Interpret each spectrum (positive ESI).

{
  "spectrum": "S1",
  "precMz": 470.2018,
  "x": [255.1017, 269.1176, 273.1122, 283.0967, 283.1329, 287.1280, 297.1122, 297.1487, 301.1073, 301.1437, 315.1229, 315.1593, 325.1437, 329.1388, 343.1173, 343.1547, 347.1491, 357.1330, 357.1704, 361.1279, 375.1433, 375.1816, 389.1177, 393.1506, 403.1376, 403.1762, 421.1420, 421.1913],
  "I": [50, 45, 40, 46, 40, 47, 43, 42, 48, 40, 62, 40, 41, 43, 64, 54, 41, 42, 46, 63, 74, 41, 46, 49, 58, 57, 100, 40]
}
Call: Ion C22H32NO10+, likely [M+NH4]+ of C22H28O10; structure open. Retention 7.6 min.

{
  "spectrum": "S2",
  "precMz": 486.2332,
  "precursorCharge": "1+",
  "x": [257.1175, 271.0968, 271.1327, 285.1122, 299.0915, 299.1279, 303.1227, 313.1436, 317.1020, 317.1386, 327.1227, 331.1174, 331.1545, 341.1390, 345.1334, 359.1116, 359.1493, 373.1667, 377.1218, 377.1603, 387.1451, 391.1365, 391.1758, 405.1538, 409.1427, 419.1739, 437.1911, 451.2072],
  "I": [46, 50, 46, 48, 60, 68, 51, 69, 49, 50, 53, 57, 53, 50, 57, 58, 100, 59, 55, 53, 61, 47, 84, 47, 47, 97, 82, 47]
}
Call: Ion C23H36NO10+, likely [M+NH4]+ of C23H32O10; structure open. Some main peaks are unassigned, so the spectrum may be mixed. Retention 7.6 min.

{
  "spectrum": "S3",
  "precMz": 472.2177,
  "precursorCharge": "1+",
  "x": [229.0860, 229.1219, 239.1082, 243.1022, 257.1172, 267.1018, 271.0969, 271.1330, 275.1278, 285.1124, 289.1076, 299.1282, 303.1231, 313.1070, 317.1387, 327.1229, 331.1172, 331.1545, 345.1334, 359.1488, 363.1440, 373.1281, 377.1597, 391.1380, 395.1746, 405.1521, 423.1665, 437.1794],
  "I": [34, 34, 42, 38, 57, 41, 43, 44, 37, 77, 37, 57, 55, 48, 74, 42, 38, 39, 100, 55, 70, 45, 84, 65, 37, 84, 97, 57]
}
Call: Ion C22H34NO10+, likely [M+NH4]+ of C22H30O10; structure open. Retention 7.6 min.

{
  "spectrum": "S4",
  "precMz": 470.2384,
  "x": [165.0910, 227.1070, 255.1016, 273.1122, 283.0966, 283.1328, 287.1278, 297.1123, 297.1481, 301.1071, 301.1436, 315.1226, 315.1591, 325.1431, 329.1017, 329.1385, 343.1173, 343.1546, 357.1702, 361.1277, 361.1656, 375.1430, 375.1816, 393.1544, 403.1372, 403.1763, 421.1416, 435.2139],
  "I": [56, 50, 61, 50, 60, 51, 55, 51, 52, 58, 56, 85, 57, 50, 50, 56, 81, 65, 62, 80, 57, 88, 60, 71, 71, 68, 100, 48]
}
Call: Ion C23H36NO9+, likely [M+NH4]+ of C23H32O9; structure open. Some main peaks are unassigned, so the spectrum may be mixed. Retention 7.6 min.

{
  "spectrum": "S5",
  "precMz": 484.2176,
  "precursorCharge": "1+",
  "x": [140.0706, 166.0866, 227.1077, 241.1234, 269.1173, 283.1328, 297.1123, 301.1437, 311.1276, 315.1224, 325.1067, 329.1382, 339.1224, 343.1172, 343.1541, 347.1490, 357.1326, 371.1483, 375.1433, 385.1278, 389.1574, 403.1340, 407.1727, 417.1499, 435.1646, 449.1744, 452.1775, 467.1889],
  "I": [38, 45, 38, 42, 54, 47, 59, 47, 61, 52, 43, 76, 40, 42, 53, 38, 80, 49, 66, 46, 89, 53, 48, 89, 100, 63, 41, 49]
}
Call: The ion is C23H34NO10+. Retention 7.6 min.

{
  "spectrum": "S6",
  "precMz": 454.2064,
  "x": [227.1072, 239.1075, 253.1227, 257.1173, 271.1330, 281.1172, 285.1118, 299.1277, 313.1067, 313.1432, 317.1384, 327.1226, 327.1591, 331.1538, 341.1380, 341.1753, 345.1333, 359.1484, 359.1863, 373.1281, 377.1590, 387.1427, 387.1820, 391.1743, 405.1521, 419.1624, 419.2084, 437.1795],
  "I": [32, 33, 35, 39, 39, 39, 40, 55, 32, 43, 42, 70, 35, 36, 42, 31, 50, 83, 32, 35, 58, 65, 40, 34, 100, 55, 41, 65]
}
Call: Ion C22H32NO9+, likely [M+NH4]+ of C22H28O9; structure open. Retention 7.6 min.

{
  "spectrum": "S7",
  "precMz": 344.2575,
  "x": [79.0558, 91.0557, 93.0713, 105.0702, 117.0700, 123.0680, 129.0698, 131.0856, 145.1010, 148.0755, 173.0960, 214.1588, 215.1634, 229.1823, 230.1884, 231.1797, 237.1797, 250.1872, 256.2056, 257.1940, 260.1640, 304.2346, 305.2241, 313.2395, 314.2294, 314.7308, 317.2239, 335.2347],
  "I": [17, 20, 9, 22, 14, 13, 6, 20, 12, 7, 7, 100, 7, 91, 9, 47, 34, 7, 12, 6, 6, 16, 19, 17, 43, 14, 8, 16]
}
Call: Tentative composition C22H34NO2+. This scan alone may not settle the call. Confidence 0.80. Retention 7.6 min.
Peak formulas, by exact mass: 105.0702: C8H9+; 117.0700: C9H9+; 123.0680: C7H9NO+•; 129.0698: C10H9+; 131.0856: C10H11+; 145.1010: C11H13+ loss of C11H21NO2; 148.0755: C9H10NO+ loss of C13H24O; 173.0960: C12H13O+ loss of C10H21NO; 214.1588: C15H20N+ loss of C7H14O2; 229.1823: C16H23N+•

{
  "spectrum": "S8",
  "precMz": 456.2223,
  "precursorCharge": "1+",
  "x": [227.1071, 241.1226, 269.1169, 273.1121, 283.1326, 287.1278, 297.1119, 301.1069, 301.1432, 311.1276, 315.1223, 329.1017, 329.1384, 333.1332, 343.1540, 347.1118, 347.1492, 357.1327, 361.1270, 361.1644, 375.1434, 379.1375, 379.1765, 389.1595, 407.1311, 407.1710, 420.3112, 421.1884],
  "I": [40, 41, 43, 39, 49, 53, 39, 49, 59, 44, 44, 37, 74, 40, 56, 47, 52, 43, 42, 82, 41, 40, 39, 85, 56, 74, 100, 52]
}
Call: Ion C22H34NO9+, likely [M+NH4]+ of C22H30O9; structure open. Retention 7.6 min.

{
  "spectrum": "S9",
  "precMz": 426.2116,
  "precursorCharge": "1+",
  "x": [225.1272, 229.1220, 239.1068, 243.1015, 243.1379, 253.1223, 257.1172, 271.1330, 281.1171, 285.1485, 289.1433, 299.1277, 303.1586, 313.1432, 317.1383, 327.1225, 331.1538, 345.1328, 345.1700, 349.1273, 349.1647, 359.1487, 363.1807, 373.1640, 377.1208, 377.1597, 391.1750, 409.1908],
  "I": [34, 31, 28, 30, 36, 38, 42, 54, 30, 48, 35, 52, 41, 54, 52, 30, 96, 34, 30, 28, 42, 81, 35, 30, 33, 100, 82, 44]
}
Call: Ion C21H32NO8+, likely [M+NH4]+ of C21H28O8; structure open. Retention 7.6 min.

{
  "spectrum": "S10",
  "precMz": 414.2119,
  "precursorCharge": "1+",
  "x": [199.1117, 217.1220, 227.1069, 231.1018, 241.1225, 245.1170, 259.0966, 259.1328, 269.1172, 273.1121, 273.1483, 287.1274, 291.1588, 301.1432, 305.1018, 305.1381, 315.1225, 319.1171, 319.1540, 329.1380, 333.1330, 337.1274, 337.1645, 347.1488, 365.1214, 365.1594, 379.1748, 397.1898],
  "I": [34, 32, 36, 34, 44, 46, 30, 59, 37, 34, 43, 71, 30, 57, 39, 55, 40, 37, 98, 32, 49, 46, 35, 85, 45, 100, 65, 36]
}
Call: Ion C20H32NO8+, likely [M+NH4]+ of C20H28O8; structure open. Retention 7.6 min.

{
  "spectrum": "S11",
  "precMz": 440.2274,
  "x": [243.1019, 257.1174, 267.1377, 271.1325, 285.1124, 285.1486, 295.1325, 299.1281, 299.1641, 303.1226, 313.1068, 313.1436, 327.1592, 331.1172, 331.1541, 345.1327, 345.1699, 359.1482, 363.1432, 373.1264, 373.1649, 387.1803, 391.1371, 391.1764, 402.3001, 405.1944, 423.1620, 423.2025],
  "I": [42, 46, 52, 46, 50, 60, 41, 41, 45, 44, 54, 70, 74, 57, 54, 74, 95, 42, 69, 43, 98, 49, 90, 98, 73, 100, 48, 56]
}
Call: The ion is C22H34NO8+. Retention 7.7 min.

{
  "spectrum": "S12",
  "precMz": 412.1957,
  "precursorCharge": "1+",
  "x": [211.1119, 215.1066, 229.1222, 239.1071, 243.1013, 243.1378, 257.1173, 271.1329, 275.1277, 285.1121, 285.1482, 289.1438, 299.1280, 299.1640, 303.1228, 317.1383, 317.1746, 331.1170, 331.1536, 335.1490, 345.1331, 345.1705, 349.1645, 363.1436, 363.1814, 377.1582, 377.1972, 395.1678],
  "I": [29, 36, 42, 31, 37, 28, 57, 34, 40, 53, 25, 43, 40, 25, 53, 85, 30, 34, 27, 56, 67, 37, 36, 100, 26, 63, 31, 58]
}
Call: Ion C20H30NO8+, likely [M+NH4]+ of C20H26O8; structure open. Confidence 0.98. Retention 7.7 min.
Peak formulas, by exact mass: 211.1119: C15H15O+; 215.1066: C14H15O2+ loss of C6H15NO6; 229.1222: C15H17O2+ loss of C5H13NO6; 243.1378: C16H19O2+ loss of C4H11NO6; 271.1329: C17H19O3+ loss of C3H11NO5; 275.1277: C16H19O4+ loss of C4H11NO4; 285.1121: C17H17O4+ loss of C3H13NO4; 289.1438: C17H21O4+ loss of C3H9NO4; 299.1280: C18H19O4+ loss of C2H11NO4; 303.1228: C17H19O5+ loss of C3H11NO3; 317.1383: C18H21O5+ loss of C2H9NO3; 335.1490: C18H23O6+ loss of C2H7NO2

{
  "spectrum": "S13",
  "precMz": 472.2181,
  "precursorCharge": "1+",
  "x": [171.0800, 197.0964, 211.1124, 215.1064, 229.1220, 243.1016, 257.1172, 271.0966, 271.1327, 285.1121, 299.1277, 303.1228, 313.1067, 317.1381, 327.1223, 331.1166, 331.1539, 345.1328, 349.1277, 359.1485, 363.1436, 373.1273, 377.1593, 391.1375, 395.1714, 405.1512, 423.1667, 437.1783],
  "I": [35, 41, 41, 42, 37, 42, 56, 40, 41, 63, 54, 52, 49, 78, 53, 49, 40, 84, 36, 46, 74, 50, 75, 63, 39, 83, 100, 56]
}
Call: Ion C22H34NO10+, likely [M+NH4]+ of C22H30O10; structure open. Retention 7.7 min.

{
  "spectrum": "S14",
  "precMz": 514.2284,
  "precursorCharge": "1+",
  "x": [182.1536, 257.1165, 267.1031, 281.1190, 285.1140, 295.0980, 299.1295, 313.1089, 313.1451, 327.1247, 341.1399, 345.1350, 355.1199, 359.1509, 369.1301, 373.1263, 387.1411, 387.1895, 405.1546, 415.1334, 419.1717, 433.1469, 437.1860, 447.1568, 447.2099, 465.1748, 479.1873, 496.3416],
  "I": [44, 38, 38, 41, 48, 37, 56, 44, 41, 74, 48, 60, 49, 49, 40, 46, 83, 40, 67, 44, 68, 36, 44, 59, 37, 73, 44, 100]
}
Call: Tentative composition C24H36NO11+. This scan alone may not settle the call. Retention 7.7 min.

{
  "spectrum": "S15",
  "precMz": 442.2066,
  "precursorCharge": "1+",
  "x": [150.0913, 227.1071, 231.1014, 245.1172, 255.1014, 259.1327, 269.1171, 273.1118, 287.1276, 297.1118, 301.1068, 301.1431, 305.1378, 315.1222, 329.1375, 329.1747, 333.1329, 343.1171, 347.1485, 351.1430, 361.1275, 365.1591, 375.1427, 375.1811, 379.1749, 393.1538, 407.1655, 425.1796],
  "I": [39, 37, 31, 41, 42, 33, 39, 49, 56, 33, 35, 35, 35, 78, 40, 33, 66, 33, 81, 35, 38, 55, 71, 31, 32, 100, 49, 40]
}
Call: The ion is C21H32NO9+. Retention 7.7 min.

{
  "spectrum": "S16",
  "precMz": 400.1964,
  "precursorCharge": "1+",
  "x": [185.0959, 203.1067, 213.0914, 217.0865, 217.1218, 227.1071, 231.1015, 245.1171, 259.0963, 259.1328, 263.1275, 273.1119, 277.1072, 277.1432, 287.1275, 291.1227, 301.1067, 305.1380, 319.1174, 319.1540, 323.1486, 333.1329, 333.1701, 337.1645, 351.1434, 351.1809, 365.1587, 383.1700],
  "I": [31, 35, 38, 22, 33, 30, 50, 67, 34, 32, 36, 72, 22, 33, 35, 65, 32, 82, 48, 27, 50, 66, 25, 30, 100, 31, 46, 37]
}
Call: Ion C19H30NO8+, likely [M+NH4]+ of C19H26O8; structure open. Retention 7.7 min.

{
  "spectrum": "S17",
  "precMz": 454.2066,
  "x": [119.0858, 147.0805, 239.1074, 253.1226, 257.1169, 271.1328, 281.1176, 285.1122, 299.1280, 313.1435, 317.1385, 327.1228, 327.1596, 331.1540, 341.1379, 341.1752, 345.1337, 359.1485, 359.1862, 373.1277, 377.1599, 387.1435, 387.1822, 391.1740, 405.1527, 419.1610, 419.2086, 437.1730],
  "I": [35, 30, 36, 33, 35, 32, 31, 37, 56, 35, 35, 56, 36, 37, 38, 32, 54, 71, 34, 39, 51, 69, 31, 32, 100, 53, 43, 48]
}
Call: Ion C22H32NO9+, likely [M+NH4]+ of C22H28O9; structure open. Retention 7.7 min.

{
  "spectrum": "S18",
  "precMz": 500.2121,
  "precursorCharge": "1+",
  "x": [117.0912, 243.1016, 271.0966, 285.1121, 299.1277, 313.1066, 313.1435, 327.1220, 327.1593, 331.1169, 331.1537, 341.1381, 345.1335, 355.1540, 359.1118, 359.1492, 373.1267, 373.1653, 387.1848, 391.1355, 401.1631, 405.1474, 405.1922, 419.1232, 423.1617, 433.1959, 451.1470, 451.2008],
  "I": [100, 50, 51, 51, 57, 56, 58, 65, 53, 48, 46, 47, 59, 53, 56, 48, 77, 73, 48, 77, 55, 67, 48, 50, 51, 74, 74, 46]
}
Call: Tentative composition C23H34NO11+. Another ion of the same compound would help confirm this. Retention 7.7 min.

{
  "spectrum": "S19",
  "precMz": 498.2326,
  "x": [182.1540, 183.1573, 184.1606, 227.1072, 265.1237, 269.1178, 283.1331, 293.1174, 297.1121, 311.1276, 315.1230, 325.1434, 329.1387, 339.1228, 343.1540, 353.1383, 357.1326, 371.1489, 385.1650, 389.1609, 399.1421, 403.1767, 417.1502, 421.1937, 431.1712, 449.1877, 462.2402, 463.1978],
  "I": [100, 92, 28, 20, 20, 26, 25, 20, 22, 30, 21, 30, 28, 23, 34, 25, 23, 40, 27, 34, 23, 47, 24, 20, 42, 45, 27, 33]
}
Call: The ion is C24H36NO10+. Retention 7.8 min.

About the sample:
Source given for the study: environmental samples
MS platform: Q Exactive
Preparation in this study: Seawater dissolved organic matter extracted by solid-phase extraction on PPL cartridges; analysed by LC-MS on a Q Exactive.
Extract: solid-phase extraction, PPL cartridge
Material: seawater dissolved organic matter
Setting: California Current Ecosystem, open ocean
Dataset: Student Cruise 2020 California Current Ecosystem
